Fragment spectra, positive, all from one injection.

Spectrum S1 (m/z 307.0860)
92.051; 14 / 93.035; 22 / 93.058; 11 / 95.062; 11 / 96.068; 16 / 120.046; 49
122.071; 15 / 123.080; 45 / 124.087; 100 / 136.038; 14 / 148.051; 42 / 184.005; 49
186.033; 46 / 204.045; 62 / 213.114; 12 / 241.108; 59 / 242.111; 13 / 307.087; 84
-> [M+H]+ of C13H14N4O3S, probably Cc1cc(C)nc(NS(=O)(=O)c2ccc(NC=O)cc2)n1. Class: Benzene and substituted derivatives. Estimated probability 0.71. RT 2.7 min.
Ranked candidates for C13H14N4O3S [M+H]+: Cc1cc(C)nc(NS(=O)(=O)c2ccc(NC=O)cc2)n1: 71%; none of these: 29%
Fragment ions: 307.087 C13H15N4O3S+ precursor; 241.108 C13H13N4O+ loss of H2O2S; 213.114 C12H13N4+ loss of CH2O3S; 204.045 C6H10N3O3S+ loss of C7H5N; 186.033 C6H8N3O2S+ loss of C7H7NO; 136.038 C7H6NO2+ loss of C6H9N3OS; 124.087 C6H10N3+ loss of C7H5NO3S; 123.080 C8H11O+ loss of C5H4N4O2S; 122.071 C6H8N3+ loss of C7H7NO3S; 120.046 C7H6NO+ loss of C6H9N3O2S

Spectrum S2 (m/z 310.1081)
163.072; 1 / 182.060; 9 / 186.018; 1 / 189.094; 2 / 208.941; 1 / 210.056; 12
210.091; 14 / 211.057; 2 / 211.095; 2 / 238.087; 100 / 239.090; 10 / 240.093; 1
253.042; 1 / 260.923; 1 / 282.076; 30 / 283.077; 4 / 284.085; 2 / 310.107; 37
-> Best ion formula, uncertain: C18H16NO4+. Estimated probability 0.58. RT 2.8 min.
Fragment ions: 310.107 C18H16NO4+ precursor; 282.076 C16H12NO4+ loss of C2H4; 238.087 C15H12NO2+ loss of C3H4O2; 210.091 C14H12NO+ loss of C4H4O3; 210.056 C13H8NO2+ loss of C5H8O2; 182.060 C12H8NO+ loss of C6H8O3

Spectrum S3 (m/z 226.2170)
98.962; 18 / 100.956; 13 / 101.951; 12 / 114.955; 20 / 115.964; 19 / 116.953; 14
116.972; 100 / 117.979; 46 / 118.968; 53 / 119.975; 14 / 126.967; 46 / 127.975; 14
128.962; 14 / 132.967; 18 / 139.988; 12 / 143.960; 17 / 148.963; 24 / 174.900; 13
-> Best ion formula, uncertain: C14H28NO+. This spectrum alone may not be enough to confirm it. Much of the strong signal is not assigned to this ion. RT 12.2 min.

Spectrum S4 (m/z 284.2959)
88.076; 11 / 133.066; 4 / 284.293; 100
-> Best ion formula, uncertain: C18H38NO+. A better scan would help confirm this. Estimated probability 0.81. RT 8.5 min.
Ranked candidates for C18H37NO [M+H]+: Dodecanamide, N-hexyl-, CCCCCCCCCCCC(=O)NCCCCCC: 16%; N-ethylpalmitamide, CCCCCCCCCCCCCCCC(=O)NCC: 3%; none of these: 81%
Fragment ions: 284.293 C18H38NO+ precursor; 88.076 C4H10NO+ loss of C14H28

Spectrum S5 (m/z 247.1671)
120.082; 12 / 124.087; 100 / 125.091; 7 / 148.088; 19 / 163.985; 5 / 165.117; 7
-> Best ion formula, uncertain: C12H19N6+. Estimated probability 0.74. RT 8.6 min.
Fragment ions: 148.088 C8H10N3+ loss of C4H9N3; 124.087 C6H10N3+ loss of C6H9N3

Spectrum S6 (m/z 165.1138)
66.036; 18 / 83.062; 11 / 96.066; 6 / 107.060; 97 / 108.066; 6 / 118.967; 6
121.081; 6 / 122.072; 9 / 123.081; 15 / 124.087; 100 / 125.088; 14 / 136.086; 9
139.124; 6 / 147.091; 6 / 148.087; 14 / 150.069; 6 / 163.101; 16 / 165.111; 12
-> Ion formula C8H13N4+; adduct and structure open. A better scan would help confirm this. Estimated probability 0.97. RT 12.2 min.
Fragment ions: 148.087 C8H10N3+ loss of NH3; 136.086 C7H10N3+ loss of CH3N; 124.087 C6H10N3+ loss of C2H3N; 122.072 C6H8N3+ loss of C2H5N; 107.060 C6H7N2+ loss of C2H6N2

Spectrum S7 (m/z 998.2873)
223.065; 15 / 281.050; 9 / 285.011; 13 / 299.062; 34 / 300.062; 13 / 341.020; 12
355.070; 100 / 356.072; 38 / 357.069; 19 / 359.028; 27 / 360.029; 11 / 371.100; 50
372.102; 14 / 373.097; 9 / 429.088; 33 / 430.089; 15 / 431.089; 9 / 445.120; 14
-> Likely siloxane background ion. Estimated probability 0.95. RT 11.5 min.

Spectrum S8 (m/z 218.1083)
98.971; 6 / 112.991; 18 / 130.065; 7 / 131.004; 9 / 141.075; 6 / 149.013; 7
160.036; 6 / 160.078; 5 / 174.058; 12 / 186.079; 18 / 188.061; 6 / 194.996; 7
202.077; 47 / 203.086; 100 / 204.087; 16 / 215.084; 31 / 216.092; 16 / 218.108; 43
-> Likely metal adduct ion. Estimated probability 0.51. RT 4.6 min.

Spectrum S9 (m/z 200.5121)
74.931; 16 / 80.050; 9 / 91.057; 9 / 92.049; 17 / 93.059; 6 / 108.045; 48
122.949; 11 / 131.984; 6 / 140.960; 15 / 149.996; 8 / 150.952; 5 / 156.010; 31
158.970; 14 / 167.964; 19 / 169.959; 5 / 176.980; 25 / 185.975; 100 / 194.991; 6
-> Likely inorganic or metal-containing ion. Estimated probability 0.80. RT 3.1 min.

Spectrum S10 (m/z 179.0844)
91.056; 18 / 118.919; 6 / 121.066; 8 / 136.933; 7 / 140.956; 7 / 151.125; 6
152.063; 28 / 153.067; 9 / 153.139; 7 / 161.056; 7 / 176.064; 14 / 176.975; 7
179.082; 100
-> Best ion formula, uncertain: C14H11+. A better scan would help confirm this. RT 4.6 min.

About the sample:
MS platform: maXis
Preparation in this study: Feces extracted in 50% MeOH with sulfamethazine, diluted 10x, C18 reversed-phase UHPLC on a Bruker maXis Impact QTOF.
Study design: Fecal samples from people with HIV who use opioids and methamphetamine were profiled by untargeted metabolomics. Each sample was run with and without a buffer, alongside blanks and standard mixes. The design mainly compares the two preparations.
Run details: material: standard mix; run type: standard; method: C18 RP-UHPLC, Bruker maXis Impact
Title: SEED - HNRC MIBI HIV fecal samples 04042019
Tags: CMI, SEED, HIV, fecal, Human
